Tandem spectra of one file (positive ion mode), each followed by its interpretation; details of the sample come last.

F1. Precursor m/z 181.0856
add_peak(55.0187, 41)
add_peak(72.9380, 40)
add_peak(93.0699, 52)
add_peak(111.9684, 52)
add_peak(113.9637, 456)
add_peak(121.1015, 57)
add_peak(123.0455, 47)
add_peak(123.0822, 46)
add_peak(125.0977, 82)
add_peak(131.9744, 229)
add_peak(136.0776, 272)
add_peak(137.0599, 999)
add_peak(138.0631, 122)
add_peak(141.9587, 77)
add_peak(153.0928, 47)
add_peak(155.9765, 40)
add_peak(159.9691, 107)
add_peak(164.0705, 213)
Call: The ion is C10H13O3+. A better scan would help confirm this. Much of the strong signal is not assigned to this ion. It comes off at 134 s.

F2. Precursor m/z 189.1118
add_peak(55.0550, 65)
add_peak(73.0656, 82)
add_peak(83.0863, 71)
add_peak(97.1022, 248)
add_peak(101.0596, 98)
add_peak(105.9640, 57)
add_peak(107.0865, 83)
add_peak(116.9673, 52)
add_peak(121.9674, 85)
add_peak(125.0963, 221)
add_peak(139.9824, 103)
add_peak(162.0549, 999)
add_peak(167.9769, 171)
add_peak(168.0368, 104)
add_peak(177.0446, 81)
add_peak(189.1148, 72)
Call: Ion C9H17O4+, likely [M+H]+ of C9H16O4; structure open. Much of the strong signal is not assigned to this ion. It comes off at 171 s.

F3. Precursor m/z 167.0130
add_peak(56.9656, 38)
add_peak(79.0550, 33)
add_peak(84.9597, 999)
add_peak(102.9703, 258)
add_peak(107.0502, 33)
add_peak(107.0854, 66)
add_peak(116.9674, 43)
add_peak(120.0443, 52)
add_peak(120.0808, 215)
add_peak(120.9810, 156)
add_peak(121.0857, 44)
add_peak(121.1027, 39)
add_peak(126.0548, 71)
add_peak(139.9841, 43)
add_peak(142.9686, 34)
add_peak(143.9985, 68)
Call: Reads as inorganic or metal-containing ion. A better scan would help confirm this. Confidence 0.76. It comes off at 143 s.

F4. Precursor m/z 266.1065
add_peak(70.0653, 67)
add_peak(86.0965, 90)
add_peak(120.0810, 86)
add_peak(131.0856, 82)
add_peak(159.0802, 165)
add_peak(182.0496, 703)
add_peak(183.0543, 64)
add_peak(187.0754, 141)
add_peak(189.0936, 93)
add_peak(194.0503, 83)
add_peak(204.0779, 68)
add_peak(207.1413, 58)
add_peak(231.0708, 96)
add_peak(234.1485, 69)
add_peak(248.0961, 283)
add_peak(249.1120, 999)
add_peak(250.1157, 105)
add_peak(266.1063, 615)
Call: Ion C11H16N5OS+, likely [M+H]+ of C11H15N5OS; structure open. Confidence 0.73. It comes off at 153 s.
Candidates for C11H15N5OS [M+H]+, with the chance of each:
0.50 CSc1nc(NCC=C(C)CO)c2[nH]cnc2n1
0.50 not listed
Fragment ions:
m/z 70.0653 C4H8N+ loss of C7H8N4OS
m/z 86.0965 C5H12N+ loss of C6H4N4OS
m/z 120.0810 C8H10N+ loss of C3H6N4OS
m/z 182.0496 C6H8N5S+ loss of C5H8O
m/z 194.0503 C7H8N5S+ loss of C4H8O
m/z 231.0708 C11H11N4S+ loss of H2O + NH3
m/z 248.0961 C11H14N5S+ loss of H2O
m/z 266.1063 C11H16N5OS+ precursor

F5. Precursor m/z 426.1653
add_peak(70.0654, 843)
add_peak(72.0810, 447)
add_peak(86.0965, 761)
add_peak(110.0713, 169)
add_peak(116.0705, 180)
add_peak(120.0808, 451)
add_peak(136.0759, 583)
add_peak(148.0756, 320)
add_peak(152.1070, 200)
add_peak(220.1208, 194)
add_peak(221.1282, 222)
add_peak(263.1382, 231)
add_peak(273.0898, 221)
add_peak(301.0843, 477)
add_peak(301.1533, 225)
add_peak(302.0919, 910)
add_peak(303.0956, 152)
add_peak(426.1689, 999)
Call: Fragments with one fitting formula: 120.0808 C8H10N+, 116.0705 C5H10NO2+, 86.0965 C5H12N+, 72.0810 C4H10N+, 70.0654 C4H8N+. Ranked ion formulas (unconfirmed): C22H24N3O6+, score 0.35. It comes off at 150 s.

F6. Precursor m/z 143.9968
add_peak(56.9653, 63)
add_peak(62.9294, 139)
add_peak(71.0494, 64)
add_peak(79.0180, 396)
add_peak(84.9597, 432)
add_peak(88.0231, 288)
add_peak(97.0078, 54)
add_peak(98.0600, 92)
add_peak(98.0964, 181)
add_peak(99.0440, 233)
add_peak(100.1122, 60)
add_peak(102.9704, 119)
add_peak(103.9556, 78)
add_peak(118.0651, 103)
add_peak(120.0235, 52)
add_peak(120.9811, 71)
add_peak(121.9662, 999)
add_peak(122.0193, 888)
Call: Fragments with one fitting formula: 79.0180 C5H3O+. It comes off at 157 s.

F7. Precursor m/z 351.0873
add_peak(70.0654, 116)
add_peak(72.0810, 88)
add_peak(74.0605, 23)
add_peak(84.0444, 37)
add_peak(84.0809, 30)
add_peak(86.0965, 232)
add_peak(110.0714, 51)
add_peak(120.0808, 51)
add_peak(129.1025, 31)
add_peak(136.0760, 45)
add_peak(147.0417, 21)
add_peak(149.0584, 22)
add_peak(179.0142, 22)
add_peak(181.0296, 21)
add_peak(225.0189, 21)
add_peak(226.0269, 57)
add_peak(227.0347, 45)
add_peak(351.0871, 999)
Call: Fragments with one fitting formula: 120.0808 C8H10N+, 86.0965 C5H12N+, 84.0809 C5H10N+, 84.0444 C4H6NO+, 74.0605 C3H8NO+, 72.0810 C4H10N+, 70.0654 C4H8N+. It comes off at 140 s.

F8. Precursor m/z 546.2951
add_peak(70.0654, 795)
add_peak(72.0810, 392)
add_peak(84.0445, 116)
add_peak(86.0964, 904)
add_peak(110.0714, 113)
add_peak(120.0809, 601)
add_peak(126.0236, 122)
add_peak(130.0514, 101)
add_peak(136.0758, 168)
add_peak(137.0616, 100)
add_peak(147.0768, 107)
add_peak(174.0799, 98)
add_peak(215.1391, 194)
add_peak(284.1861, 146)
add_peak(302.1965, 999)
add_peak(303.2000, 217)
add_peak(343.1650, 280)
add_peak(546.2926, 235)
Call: Fragments with one fitting formula: 120.0809 C8H10N+, 86.0964 C5H12N+, 84.0445 C4H6NO+, 72.0810 C4H10N+, 70.0654 C4H8N+. It comes off at 169 s.

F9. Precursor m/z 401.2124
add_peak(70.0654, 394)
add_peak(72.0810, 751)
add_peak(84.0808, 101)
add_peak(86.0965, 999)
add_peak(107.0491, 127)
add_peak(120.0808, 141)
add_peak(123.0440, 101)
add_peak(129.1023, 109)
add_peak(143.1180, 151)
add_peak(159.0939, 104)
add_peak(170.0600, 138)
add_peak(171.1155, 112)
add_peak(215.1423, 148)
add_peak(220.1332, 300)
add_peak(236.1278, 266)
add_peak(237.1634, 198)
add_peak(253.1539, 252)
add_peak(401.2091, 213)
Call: Fragments with one fitting formula: 120.0808 C8H10N+, 86.0965 C5H12N+, 84.0808 C5H10N+, 72.0810 C4H10N+, 70.0654 C4H8N+. It comes off at 155 s.

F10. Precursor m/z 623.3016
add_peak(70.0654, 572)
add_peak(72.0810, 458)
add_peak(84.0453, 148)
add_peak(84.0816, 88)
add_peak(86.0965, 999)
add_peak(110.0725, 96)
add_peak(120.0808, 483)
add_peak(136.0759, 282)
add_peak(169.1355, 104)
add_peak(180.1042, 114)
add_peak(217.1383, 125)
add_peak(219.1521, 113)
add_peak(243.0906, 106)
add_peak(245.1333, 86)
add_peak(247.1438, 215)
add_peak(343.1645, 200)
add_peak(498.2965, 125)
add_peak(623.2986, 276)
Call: Fragments with one fitting formula: 120.0808 C8H10N+, 86.0965 C5H12N+, 84.0816 C5H10N+, 84.0453 C4H6NO+, 72.0810 C4H10N+, 70.0654 C4H8N+. It comes off at 169 s.

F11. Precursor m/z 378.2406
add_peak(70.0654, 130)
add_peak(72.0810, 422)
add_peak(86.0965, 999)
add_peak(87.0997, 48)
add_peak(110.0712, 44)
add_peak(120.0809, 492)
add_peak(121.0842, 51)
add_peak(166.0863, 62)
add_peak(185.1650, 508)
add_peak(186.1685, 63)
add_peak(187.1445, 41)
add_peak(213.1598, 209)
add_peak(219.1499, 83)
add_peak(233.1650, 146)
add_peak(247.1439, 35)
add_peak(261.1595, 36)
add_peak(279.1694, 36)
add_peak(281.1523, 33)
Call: [M+H]+ of C20H31N3O4; a weak lead is Val-Ile-Phe, CCC(C)C(NC(=O)C(N)C(C)C)C(=O)NC(Cc1ccccc1)C(=O)O or something close to it. Likely class: Polypeptides. Confidence 0.52. It comes off at 156 s.
Candidates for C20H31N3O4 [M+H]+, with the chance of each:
0.19 Val-Leu-Phe, CC(C)CC(NC(=O)C(N)C(C)C)C(=O)NC(Cc1ccccc1)C(=O)O
0.08 Val-Ile-Phe, CCC(C)C(NC(=O)C(N)C(C)C)C(=O)NC(Cc1ccccc1)C(=O)O
0.73 not listed
Fragment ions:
m/z 70.0654 C4H8N+
m/z 72.0810 C4H10N+
m/z 86.0965 C5H12N+
m/z 110.0712 C5H8N3+
m/z 120.0809 C8H10N+
m/z 166.0863 C9H12NO2+
m/z 185.1650 C10H21N2O+ loss of C10H11NO3
m/z 187.1445 C9H19N2O2+ loss of C11H13NO2
m/z 213.1598 C11H21N2O2+ loss of C9H11NO2
m/z 219.1499 C13H19N2O+ loss of C7H13NO3
m/z 233.1650 C14H21N2O+ loss of C6H11NO3

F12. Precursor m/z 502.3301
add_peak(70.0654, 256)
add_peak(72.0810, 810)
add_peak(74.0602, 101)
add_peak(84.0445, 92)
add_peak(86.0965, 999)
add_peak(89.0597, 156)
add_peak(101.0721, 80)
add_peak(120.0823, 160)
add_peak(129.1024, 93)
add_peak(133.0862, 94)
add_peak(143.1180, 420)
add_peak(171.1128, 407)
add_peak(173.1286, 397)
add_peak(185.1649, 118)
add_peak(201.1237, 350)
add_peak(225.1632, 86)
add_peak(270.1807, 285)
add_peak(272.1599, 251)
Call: Fragments with one fitting formula: 101.0721 C4H9N2O+, 89.0597 C4H9O2+, 86.0965 C5H12N+, 84.0445 C4H6NO+, 74.0602 C3H8NO+, 72.0810 C4H10N+, 70.0654 C4H8N+. It comes off at 142 s.

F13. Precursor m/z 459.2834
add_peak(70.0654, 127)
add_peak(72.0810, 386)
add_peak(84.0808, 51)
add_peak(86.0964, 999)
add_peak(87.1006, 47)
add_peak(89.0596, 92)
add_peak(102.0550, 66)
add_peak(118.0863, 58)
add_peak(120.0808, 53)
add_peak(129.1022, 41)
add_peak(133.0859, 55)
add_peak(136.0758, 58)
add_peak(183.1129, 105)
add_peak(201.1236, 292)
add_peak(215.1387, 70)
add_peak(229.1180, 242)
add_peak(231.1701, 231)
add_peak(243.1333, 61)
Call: Ion formula probably C21H39N4O7+. Confidence 0.70. It comes off at 136 s.
Fragment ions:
m/z 70.0654 C4H8N+
m/z 72.0810 C4H10N+
m/z 84.0808 C5H10N+
m/z 86.0964 C5H12N+
m/z 89.0596 C4H9O2+
m/z 102.0550 C4H8NO2+
m/z 118.0863 C5H12NO2+
m/z 120.0808 C8H10N+
m/z 129.1022 C6H13N2O+
m/z 133.0859 C6H13O3+
m/z 136.0758 C8H10NO+
m/z 183.1129 C9H15N2O2+
m/z 201.1236 C9H17N2O3+
m/z 215.1387 C10H19N2O3+
m/z 229.1180 C10H17N2O4+
m/z 231.1701 C11H23N2O3+
m/z 243.1333 C11H19N2O4+

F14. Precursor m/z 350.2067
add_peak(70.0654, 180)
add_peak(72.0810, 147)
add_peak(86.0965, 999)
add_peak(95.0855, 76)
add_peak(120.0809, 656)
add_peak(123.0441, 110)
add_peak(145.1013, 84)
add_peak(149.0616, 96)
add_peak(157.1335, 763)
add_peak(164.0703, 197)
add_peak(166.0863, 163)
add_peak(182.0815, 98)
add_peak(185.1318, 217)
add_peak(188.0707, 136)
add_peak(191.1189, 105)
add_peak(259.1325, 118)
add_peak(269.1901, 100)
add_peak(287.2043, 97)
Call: Ion C18H28N3O4+, likely [M+H]+ of C18H27N3O4; structure open. Likely class: Polypeptides. Confidence 0.96. It comes off at 158 s.
Candidates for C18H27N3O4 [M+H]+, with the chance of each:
0.08 Ala-Ile-Phe, CCC(C)C(NC(=O)C(C)N)C(=O)NC(Cc1ccccc1)C(=O)O
0.05 Leu-Ala-Phe, CC(C)CC(N)C(=O)NC(C)C(=O)NC(Cc1ccccc1)C(=O)O
0.87 not listed
Fragment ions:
m/z 70.0654 C4H8N+
m/z 72.0810 C4H10N+
m/z 86.0965 C5H12N+
m/z 95.0855 C7H11+
m/z 120.0809 C8H10N+
m/z 123.0441 C7H7O2+
m/z 145.1013 C11H13+
m/z 157.1335 C8H17N2O+ loss of C10H11NO3
m/z 164.0703 C9H10NO2+ loss of C9H18N2O2
m/z 166.0863 C9H12NO2+ loss of C9H16N2O2
m/z 182.0815 C9H12NO3+ loss of C9H16N2O
m/z 185.1318 C14H17+ loss of C4H11N3O4
m/z 188.0707 C11H10NO2+ loss of C7H18N2O2
m/z 191.1189 C11H15N2O+ loss of C7H13NO3
m/z 259.1325 C16H19O3+ loss of C2H9N3O

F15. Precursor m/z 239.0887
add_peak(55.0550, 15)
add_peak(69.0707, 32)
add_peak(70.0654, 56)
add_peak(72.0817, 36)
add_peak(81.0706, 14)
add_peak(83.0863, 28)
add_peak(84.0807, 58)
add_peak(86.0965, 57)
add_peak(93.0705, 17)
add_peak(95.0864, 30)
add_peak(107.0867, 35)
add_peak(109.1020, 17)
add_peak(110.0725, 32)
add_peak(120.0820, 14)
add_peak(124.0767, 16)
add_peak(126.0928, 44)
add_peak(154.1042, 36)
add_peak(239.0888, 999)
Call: Fragments with one fitting formula: 109.1020 C8H13+, 107.0867 C8H11+, 95.0864 C7H11+, 93.0705 C7H9+, 86.0965 C5H12N+, 84.0807 C5H10N+, 83.0863 C6H11+, 81.0706 C6H9+, 70.0654 C4H8N+, 69.0707 C5H9+, 55.0550 C4H7+. It comes off at 143 s.

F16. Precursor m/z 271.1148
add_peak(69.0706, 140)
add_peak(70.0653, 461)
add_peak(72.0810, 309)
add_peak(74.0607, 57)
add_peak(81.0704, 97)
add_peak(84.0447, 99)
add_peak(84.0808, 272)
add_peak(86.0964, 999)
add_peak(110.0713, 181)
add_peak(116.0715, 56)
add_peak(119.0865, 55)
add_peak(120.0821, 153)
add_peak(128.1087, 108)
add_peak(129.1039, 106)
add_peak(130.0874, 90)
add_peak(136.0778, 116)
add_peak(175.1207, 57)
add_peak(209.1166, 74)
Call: Fragments with one fitting formula: 119.0865 C9H11+, 86.0964 C5H12N+, 84.0808 C5H10N+, 84.0447 C4H6NO+, 81.0704 C6H9+, 74.0607 C3H8NO+, 72.0810 C4H10N+, 70.0653 C4H8N+, 69.0706 C5H9+. It comes off at 138 s.

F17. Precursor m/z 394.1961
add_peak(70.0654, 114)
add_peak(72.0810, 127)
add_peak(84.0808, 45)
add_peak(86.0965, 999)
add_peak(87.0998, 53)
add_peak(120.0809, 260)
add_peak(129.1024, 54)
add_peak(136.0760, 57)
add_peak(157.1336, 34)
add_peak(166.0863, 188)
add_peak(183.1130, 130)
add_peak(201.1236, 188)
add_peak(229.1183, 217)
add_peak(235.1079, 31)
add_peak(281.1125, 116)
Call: Ion C19H28N3O6+, likely [M+H]+ of C19H27N3O6; structure open. Confidence 0.98. It comes off at 147 s.
Candidates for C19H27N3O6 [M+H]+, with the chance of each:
0.30 Ile-Asp-Phe, CCC(C)C(N)C(=O)NC(CC(=O)O)C(=O)NC(Cc1ccccc1)C(=O)O
0.12 Leu-Asp-Phe, CC(C)CC(N)C(=O)NC(CC(=O)O)C(=O)NC(Cc1ccccc1)C(=O)O
0.58 not listed
Fragment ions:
m/z 70.0654 C4H8N+
m/z 72.0810 C4H10N+
m/z 84.0808 C5H10N+
m/z 86.0965 C5H12N+
m/z 120.0809 C8H10N+
m/z 129.1024 C6H13N2O+
m/z 136.0760 C8H10NO+
m/z 166.0863 C9H12NO2+
m/z 183.1130 C9H15N2O2+
m/z 201.1236 C9H17N2O3+ loss of C10H11NO3
m/z 229.1183 C10H17N2O4+ loss of C9H11NO2
m/z 281.1125 C13H17N2O5+ loss of C6H11NO

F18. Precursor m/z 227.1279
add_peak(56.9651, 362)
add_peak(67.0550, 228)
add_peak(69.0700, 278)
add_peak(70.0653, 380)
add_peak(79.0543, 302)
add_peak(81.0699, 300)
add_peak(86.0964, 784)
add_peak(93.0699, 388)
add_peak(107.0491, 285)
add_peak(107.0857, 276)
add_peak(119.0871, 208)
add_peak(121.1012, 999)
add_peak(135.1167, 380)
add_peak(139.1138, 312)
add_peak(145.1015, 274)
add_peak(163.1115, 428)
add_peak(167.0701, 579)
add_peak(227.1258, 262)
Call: Precursor loses CH2O2 + H2O to 163.1115, C6H10O4 to 81.0699. Fragments with one fitting formula: 135.1167 C10H15+, 121.1012 C9H13+, 107.0857 C8H11+, 93.0699 C7H9+, 86.0964 C5H12N+, 81.0699 C6H9+, 79.0543 C6H7+, 70.0653 C4H8N+, 69.0700 C5H9+, 67.0550 C5H7+. It comes off at 149 s.

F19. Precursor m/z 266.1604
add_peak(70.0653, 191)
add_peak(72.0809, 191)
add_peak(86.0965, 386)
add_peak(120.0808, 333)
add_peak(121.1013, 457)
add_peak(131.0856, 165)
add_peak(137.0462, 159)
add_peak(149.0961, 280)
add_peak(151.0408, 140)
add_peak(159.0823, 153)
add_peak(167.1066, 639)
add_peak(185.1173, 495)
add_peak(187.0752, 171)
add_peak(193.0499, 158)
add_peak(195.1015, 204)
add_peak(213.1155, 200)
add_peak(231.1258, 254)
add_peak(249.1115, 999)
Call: Precursor loses C6H12O6 to 86.0965. Fragments with one fitting formula: 86.0965 C5H12N+, 72.0809 C4H10N+, 70.0653 C4H8N+. It comes off at 138 s.

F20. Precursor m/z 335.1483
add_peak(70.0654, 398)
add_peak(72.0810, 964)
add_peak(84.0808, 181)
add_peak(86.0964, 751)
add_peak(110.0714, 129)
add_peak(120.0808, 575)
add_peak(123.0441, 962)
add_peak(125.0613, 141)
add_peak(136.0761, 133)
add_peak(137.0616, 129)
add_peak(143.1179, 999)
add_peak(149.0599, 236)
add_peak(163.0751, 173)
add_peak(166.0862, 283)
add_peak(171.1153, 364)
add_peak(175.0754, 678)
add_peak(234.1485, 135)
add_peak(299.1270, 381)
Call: Precursor loses 2 H2O to 299.1270. Fragments with one fitting formula: 120.0808 C8H10N+, 86.0964 C5H12N+, 84.0808 C5H10N+, 72.0810 C4H10N+, 70.0654 C4H8N+. It comes off at 130 s.

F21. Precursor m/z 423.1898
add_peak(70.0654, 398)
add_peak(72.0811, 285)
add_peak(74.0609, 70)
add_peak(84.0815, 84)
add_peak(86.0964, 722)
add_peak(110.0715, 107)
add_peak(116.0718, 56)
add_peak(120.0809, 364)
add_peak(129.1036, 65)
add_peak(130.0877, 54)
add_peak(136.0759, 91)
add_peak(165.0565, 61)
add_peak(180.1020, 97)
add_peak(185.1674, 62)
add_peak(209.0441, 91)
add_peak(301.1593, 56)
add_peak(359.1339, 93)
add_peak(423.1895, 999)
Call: Ion C22H28N2NaO5+, likely [M+Na]+ of C22H28N2O5; structure open. This ion alone may not settle the call. Confidence 0.77. It comes off at 163 s.
Fragment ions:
m/z 70.0654 C4H8N+
m/z 72.0811 C4H10N+
m/z 74.0609 C3H8NO+
m/z 84.0815 C5H10N+
m/z 86.0964 C5H12N+
m/z 116.0718 C5H10NO2+
m/z 120.0809 C8H10N+
m/z 129.1036 C6H13N2O+
m/z 136.0759 C8H10NO+
m/z 180.1020 C10H14NO2+
m/z 209.0441 C10H9O5+
m/z 423.1895 C22H28N2NaO5+ precursor

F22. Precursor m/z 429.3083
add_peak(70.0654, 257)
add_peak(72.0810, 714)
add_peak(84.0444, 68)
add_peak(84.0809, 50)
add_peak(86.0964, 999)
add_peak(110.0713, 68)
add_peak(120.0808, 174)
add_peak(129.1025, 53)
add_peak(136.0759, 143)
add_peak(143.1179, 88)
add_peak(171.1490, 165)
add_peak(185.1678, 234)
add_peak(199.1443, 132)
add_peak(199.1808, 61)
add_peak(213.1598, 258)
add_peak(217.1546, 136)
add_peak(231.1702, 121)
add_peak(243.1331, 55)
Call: Ion C21H41N4O5+, likely [M+H]+ of C21H40N4O5; structure open. A better scan would help confirm this. Confidence 0.75. It comes off at 150 s.
Fragment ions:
m/z 70.0654 C4H8N+
m/z 72.0810 C4H10N+
m/z 84.0444 C4H6NO+
m/z 84.0809 C5H10N+
m/z 86.0964 C5H12N+
m/z 110.0713 C5H8N3+
m/z 120.0808 C8H10N+
m/z 129.1025 C6H13N2O+
m/z 136.0759 C8H10NO+
m/z 143.1179 C7H15N2O+
m/z 171.1490 C9H19N2O+
m/z 199.1443 C10H19N2O2+
m/z 199.1808 C11H23N2O+
m/z 213.1598 C11H21N2O2+
m/z 217.1546 C10H21N2O3+
m/z 231.1702 C11H23N2O3+ loss of C10H18N2O2
m/z 243.1331 C11H19N2O4+ loss of C10H22N2O

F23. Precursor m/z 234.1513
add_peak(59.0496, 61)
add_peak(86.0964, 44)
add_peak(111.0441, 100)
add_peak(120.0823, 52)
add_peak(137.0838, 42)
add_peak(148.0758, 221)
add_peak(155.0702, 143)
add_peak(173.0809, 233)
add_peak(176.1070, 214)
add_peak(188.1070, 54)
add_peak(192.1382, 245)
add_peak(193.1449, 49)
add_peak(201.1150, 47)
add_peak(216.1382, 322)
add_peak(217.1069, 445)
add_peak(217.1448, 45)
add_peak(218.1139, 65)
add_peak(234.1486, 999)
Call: Fragments with one fitting formula: 86.0964 C5H12N+, 59.0496 C3H7O+. It comes off at 142 s.

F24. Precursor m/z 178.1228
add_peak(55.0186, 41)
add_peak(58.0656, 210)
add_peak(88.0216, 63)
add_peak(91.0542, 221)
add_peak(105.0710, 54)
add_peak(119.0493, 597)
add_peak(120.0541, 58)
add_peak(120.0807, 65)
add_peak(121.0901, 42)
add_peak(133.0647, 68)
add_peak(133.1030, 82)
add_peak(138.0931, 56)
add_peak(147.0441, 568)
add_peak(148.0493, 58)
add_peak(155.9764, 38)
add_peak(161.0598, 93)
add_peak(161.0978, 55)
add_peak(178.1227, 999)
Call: The ion is C11H16NO+. A better scan would help confirm this. Confidence 0.97. It comes off at 163 s.
Candidates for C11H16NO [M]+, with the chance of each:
0.07 trimethyl(phenacyl)azanium, C[N+](C)(C)CC(=O)c1ccccc1
0.03 (2-formylphenyl)methyl-trimethylazanium, C[N+](C)(C)Cc1ccccc1C=O
0.90 not listed
Fragment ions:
m/z 55.0186 C3H3O+ loss of C8H13N
m/z 58.0656 C3H8N+ loss of C8H8O
m/z 91.0542 C7H7+ loss of C4H9NO
m/z 105.0710 C8H9+ loss of C3H7NO
m/z 119.0493 C8H7O+ loss of C3H9N
m/z 120.0807 C8H10N+ loss of C3H6O
m/z 133.0647 C9H9O+ loss of C2H7N
m/z 178.1227 C11H16NO+ precursor

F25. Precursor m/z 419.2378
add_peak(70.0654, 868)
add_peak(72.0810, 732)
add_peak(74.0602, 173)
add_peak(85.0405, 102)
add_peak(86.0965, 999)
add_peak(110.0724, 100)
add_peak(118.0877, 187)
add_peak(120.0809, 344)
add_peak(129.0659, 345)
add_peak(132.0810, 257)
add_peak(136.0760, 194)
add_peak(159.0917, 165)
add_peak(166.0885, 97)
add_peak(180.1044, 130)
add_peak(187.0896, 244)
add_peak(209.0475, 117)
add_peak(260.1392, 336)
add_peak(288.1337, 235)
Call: Fragments with one fitting formula: 132.0810 C9H10N+, 120.0809 C8H10N+, 86.0965 C5H12N+, 85.0405 C3H5N2O+, 74.0602 C3H8NO+, 72.0810 C4H10N+, 70.0654 C4H8N+. It comes off at 163 s.

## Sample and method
Source: Mus musculus
MS platform: Q Exactive
This injection: health: obstructive sleep apnea model; medium: high-fat diet; treatment: intermittent hypoxia and hypercapnia; method: RPLC positive mode Q Exactive; material: feces; time: age 12 weeks; genotype: Ldlr knockout
Project: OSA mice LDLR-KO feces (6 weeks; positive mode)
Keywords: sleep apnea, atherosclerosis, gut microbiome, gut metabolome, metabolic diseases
